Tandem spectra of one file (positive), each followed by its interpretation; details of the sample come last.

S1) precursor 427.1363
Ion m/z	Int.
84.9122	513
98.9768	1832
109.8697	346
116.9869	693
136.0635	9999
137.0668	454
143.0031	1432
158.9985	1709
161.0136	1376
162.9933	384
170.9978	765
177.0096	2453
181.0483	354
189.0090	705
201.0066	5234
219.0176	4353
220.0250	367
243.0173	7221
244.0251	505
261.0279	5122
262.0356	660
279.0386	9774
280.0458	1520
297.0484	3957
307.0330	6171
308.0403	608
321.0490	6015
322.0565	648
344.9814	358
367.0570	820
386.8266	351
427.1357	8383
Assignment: Best ion formula, uncertain: C18H28KO9+. This ion alone may not settle the call. Some main peaks are unassigned, so the spectrum may be mixed. Eluted at 0.7 min.

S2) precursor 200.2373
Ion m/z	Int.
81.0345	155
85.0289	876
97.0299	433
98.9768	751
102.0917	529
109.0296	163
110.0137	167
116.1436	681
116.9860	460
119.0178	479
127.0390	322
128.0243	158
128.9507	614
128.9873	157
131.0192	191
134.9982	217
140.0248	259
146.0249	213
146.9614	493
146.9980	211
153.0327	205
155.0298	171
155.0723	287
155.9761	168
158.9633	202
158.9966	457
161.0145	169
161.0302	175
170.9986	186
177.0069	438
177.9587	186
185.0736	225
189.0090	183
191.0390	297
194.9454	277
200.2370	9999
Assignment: Best ion formula, uncertain: C13H30N+. Eluted at 0.7 min.

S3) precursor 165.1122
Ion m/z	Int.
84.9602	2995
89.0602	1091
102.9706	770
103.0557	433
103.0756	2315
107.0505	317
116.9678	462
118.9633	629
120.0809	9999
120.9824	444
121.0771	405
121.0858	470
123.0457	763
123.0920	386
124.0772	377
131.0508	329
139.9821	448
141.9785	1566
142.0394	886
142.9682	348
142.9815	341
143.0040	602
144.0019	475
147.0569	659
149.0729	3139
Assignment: Small ions: 120.0809 C8H10N+, 103.0756 C5H11O2+, 89.0602 C4H9O2+. Formula: undetermined. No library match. Eluted at 0.7 min.

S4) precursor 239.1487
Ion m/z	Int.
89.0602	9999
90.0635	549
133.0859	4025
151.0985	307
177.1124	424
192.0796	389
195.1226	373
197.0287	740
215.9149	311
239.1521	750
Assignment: [M+H]+ of C10H22O6, probably pentaethylene glycol, OCCOCCOCCOCCOCCO. Class: Organooxygen compounds. Confidence 0.82. Eluted at 0.8 min.
Possible structures for C10H22O6 [M+H]+ (probability): pentaethylene glycol, OCCOCCOCCOCCOCCO, p=82%; something else, p=18%
Annotated peaks: 89.0602 = C4H9O2+ from *CCOCCO; 177.1124 = C8H17O4+ from *CCOCCOCCOCCO; 239.1521 = C10H23O6+ precursor

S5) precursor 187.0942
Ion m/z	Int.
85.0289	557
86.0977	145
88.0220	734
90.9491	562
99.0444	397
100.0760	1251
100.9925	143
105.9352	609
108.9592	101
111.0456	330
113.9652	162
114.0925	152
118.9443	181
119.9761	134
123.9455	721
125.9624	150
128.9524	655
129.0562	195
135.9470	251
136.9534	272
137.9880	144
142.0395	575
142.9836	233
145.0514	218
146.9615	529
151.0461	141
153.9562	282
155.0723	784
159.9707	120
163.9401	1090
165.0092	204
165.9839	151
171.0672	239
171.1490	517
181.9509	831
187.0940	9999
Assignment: Reads as inorganic or metal-containing ion. A better scan would help confirm this. Confidence 0.78. Eluted at 0.8 min.

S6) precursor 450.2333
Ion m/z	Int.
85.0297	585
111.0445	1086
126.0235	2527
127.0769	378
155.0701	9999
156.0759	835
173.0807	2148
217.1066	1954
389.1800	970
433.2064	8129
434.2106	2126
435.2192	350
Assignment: [M+NH4]+ of C20H32O10, probably 1,4,7,14,17,20-hexaoxacyclohexacosane-8,13,21,26-tetrone, O=C1CCCCC(=O)OCCOCCOC(=O)CCCCC(=O)OCCOCCO1. Confidence 0.73. Eluted at 0.8 min.
Possible structures for C20H32O10 [M+NH4]+ (probability): 1,4,7,14,17,20-hexaoxacyclohexacosane-8,13,21,26-tetrone, O=C1CCCCC(=O)OCCOCCOC(=O)CCCCC(=O)OCCOCCO1, p=73%; something else, p=27%
Annotated peaks: 111.0445 = C6H7O2+; 217.1066 = C10H17O5+; 389.1800 = C18H29O9+ loss of C2H7NO; 433.2064 = C20H33O10+ loss of NH3

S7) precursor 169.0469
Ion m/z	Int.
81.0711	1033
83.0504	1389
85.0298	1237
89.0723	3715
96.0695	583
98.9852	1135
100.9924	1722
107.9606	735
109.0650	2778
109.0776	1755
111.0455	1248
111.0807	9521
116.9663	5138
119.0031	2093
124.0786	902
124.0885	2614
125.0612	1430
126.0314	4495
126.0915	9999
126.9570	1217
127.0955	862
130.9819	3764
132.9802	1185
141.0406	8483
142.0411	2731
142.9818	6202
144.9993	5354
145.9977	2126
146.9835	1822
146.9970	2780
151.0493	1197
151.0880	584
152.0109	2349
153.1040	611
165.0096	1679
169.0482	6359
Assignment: Best ion formula, uncertain: C6H10NaO4+. A better scan would help confirm this. Some main peaks are unassigned, so the spectrum may be mixed. Eluted at 0.8 min.

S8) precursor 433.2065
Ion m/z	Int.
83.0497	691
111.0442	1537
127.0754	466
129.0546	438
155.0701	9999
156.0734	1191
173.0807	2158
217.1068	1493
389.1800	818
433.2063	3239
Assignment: Tentatively 1,4,7,14,17,20-hexaoxacyclohexacosane-8,13,21,26-tetrone, O=C1CCCCC(=O)OCCOCCOC(=O)CCCCC(=O)OCCOCCO1 (C20H32O10, [M+H]+). Confidence 0.67. Eluted at 0.8 min.
Possible structures for C20H32O10 [M+H]+ (probability): 1,4,7,14,17,20-hexaoxacyclohexacosane-8,13,21,26-tetrone, O=C1CCCCC(=O)OCCOCCOC(=O)CCCCC(=O)OCCOCCO1, p=67%; something else, p=33%
Annotated peaks: 83.0497 = C5H7O+; 111.0442 = C6H7O2+; 127.0754 = C7H11O2+; 129.0546 = C6H9O3+; 217.1068 = C10H17O5+; 389.1800 = C18H29O9+ loss of C2H4O; 433.2063 = C20H33O10+ precursor

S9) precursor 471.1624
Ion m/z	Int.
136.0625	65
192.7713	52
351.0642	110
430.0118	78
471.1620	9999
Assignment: Best ion formula, uncertain: C20H32KO10+. This ion alone may not settle the call. Eluted at 0.8 min.

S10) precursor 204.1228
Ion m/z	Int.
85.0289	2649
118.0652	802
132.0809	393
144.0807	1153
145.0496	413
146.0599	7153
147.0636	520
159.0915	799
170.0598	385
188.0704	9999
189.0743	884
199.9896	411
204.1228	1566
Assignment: Ion formula C9H18NO4+; adduct and structure open. Some main peaks are unassigned, so the spectrum may be mixed. Eluted at 0.8 min.

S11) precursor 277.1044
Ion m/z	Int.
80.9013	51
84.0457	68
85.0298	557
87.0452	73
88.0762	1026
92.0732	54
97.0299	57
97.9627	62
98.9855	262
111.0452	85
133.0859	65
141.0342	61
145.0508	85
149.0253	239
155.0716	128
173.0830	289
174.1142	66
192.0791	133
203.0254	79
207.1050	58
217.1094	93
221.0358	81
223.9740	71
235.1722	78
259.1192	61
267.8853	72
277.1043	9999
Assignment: Best ion formula, uncertain: C10H22KO6+. This ion alone may not settle the call. Eluted at 0.9 min.

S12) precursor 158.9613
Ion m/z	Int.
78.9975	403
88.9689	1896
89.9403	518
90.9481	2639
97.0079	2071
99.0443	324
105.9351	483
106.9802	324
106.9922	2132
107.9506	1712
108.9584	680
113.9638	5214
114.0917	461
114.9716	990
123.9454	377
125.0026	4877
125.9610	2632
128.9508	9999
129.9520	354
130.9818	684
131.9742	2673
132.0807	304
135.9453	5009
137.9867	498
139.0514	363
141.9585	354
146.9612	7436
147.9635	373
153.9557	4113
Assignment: Reads as inorganic or metal-containing ion. Confidence 0.80. Eluted at 0.9 min.

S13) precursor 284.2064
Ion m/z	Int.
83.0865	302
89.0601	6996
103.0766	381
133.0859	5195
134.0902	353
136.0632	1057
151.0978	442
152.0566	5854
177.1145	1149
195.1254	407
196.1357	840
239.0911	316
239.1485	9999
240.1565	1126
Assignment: Best ion formula, uncertain: C12H30NO6+. Confidence 0.58. Eluted at 1.0 min.
Annotated peaks: 89.0601 = C4H9O2+ loss of C8H21NO4; 151.0978 = C6H15O4+ loss of C6H15NO2; 152.0566 = C4H10NO5+ loss of C8H20O; 239.1485 = C10H23O6+ loss of C2H7N

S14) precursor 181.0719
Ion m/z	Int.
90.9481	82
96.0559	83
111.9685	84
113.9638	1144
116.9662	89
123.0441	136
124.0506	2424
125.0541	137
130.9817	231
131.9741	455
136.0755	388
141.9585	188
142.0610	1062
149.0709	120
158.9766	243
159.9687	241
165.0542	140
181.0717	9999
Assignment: [M+H]+ of C7H8N4O2, probably Theophylline, Cn1c(=O)c2[nH]cnc2n(C)c1=O. Class: Imidazopyrimidines. Confidence 0.81. Eluted at 1.0 min.
Possible structures for C7H8N4O2 [M+H]+ (probability): Theophylline, Cn1c(=O)c2[nH]cnc2n(C)c1=O, p=81%; Paraxanthine, Cn1c(O)nc2ncn(C)c2c1=O, p=7%; something else, p=12%
Annotated peaks: 124.0506 = C5H6N3O+ loss of C2H3NO; 136.0755 = C6H8N4+•; 142.0610 = C5H8N3O2+ loss of C2HN; 181.0717 = C7H9N4O2+ precursor

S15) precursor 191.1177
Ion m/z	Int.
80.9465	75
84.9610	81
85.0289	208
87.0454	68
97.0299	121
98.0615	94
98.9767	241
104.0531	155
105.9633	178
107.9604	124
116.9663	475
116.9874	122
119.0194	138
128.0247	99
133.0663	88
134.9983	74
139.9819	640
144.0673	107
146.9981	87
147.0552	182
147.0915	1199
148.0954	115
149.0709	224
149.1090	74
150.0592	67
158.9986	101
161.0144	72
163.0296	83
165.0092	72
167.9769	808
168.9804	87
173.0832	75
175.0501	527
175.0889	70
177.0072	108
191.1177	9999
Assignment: Best ion formula, uncertain: C11H15N2O+. A better scan would help confirm this. Eluted at 1.0 min.

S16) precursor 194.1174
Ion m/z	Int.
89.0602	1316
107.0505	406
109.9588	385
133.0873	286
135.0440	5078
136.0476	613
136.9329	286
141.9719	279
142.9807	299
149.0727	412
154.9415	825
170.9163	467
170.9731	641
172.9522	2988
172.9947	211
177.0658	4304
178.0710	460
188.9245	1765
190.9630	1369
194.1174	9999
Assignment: Ion formula C11H16NO2+; adduct and structure open. Eluted at 1.0 min.

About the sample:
Sample origin: Homo sapiens
Instrument: Q Exactive
Preparation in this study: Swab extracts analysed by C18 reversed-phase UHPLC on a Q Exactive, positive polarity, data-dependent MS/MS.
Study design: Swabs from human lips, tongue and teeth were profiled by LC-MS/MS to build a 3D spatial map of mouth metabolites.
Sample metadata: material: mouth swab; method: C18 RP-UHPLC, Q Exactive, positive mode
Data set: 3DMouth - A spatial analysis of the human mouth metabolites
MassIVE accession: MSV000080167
